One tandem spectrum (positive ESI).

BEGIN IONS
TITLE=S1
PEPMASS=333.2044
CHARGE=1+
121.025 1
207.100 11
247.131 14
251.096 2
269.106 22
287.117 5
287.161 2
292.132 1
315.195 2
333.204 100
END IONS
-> Best ion formula, uncertain: C18H30NaO4+. This scan alone may not settle the call. RT 263 s.

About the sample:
Source: Omphalea bracteata
Acquired on: Q Exactive
Study design: A toy ecometabolomics dataset of leaf extracts from many tropical plant species, each species sampled once or twice. It was built for a workshop on synthesising plant metabolomics with biodiversity and ecology. There is no treatment contrast.
Extract: ethyl acetate (100%)
Method: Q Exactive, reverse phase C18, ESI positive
Material: leaves
Data set: sdiv ecometabolomics toydataset
Accession: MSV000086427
